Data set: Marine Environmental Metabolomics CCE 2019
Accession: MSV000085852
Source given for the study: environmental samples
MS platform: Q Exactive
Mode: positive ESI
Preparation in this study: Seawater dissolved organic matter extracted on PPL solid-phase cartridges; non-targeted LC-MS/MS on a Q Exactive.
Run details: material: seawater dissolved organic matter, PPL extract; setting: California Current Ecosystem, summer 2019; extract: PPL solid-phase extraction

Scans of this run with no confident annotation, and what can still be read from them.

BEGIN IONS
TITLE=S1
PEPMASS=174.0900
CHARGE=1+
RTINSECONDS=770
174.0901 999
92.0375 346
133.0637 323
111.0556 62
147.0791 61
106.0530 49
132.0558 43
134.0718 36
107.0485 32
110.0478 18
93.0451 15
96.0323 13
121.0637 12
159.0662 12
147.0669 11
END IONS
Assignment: Precursor loses HCN to 147.0791. Fragments with one fitting formula: 134.0718 C7H8N3+, 132.0558 C7H6N3+.

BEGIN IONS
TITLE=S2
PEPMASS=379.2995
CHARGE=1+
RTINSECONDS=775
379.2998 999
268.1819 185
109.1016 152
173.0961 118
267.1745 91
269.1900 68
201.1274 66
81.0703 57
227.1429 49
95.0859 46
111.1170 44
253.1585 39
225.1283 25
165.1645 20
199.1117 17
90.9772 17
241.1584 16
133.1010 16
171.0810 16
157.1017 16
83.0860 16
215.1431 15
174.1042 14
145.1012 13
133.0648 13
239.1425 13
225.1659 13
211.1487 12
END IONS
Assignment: Ion formula C27H39O+; adduct and structure open.

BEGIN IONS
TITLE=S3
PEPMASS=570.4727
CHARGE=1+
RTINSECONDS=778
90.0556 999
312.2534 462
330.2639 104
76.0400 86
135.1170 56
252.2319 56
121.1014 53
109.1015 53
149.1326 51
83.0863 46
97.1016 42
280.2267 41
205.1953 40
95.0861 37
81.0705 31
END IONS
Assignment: C33H64NO6+; most likely C33H63NO6 as [M+H]+. No structure assigned. Class: Carboxylic acids and derivatives.
Ranked candidates for C33H63NO6 [M+H]+: COC(=O)CNC(=O)CC(CCCCCCCCCC(C)C)OC(=O)CC(O)CCCCCCCCCC(C)C (in silico) 0.14 | CC(C)CCCCCCCCCCC(CC(=O)NCC(=O)O)OC(=O)CC(O)CCCCCCCCCC(C)C (in silico) 0.03 | none of these 0.83

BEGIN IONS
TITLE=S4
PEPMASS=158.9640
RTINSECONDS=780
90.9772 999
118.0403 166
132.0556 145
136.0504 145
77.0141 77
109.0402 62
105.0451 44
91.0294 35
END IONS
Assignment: Likely inorganic or metal-containing ion. A better scan would help confirm this.

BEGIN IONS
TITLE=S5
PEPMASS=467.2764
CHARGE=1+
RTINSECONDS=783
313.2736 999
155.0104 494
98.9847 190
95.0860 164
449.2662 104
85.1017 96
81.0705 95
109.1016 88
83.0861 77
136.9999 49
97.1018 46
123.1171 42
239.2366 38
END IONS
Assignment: Ion formula probably C22H44O8P+.

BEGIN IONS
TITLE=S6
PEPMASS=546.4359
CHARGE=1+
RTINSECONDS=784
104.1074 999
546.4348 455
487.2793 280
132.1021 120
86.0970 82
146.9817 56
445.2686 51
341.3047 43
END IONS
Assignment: [M+H]+ of C30H59NO7; probably CCCCCCCCCCCCCCCCCCCC(=O)OCC(O)COC(OCC[N+](C)(C)C)C(=O)[O-] or a near isomer. A better scan would help confirm this.
Ranked candidates for C30H59NO7 [M+H]+: CCCCCCCCCCCCCCCCCCCC(=O)OCC(O)COC(OCC[N+](C)(C)C)C(=O)[O-] 0.73 | none of these 0.27

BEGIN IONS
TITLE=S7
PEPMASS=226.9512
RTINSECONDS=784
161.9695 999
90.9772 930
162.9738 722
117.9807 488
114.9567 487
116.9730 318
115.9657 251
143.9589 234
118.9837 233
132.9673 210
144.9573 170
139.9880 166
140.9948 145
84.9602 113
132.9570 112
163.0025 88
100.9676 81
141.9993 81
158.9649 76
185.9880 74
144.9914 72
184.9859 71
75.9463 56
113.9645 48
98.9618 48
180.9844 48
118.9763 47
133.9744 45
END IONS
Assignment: Likely inorganic or metal-containing ion.

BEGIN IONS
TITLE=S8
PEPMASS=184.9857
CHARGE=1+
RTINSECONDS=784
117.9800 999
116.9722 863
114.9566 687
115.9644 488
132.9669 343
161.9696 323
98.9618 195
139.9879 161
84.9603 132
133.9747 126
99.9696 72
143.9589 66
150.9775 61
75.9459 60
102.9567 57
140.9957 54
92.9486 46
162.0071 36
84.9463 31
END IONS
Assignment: Likely inorganic or metal-containing ion.

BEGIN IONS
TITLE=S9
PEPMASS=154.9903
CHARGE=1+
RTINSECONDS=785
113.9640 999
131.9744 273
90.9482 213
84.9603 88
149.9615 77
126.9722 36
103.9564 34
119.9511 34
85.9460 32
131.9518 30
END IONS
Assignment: Likely inorganic or metal-containing ion.

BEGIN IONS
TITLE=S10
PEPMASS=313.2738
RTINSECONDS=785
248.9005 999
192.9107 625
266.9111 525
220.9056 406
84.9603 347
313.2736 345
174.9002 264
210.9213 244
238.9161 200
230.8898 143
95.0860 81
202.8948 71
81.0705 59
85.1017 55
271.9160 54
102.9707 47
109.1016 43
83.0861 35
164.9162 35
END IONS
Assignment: Ion formula probably C19H37O3+. This spectrum alone may not be enough to confirm it. Some main peaks are unassigned, so the spectrum may be mixed.

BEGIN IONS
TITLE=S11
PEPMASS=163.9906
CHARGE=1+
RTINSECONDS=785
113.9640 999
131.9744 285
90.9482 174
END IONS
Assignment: Likely inorganic or metal-containing ion.

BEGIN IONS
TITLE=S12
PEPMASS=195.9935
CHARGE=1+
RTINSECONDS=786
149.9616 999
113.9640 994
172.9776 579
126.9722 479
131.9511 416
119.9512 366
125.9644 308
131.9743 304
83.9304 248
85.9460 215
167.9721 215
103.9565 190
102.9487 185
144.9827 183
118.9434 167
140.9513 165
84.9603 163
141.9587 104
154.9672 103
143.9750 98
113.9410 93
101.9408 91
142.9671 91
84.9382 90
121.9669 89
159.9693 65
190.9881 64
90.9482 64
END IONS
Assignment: Likely inorganic or metal-containing ion.

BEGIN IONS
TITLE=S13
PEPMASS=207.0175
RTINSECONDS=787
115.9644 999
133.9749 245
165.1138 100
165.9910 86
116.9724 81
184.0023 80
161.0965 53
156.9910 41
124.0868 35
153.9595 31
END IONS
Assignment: Likely inorganic or metal-containing ion. A better scan would help confirm this.

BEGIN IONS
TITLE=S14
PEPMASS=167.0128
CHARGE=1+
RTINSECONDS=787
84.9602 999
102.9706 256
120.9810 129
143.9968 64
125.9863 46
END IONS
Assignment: Likely inorganic or metal-containing ion.

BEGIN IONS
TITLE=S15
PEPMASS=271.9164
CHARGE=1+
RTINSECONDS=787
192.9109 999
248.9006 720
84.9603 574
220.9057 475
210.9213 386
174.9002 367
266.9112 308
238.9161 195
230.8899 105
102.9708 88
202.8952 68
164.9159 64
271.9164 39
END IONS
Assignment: Likely inorganic or metal-containing ion.

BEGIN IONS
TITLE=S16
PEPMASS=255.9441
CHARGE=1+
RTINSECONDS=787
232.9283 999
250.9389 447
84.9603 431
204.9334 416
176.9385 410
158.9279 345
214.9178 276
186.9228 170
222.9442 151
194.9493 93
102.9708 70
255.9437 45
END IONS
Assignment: Likely inorganic or metal-containing ion.

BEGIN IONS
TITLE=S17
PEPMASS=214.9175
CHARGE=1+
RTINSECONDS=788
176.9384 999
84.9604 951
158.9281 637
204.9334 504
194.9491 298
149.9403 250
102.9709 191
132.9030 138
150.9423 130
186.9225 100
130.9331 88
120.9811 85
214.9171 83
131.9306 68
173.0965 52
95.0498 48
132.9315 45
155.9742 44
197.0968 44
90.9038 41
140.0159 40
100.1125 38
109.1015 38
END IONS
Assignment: Likely inorganic or metal-containing ion.

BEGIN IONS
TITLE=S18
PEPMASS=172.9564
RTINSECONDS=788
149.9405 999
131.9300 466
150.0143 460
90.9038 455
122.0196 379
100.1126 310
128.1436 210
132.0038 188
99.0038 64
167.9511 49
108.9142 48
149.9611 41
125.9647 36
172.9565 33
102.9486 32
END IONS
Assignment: Likely iron adduct ion: FeC4H6N2Cl+.

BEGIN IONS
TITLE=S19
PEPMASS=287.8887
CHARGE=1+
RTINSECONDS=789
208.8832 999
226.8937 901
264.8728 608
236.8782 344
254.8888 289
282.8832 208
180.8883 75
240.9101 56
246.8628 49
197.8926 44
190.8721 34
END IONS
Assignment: Likely inorganic or metal-containing ion.
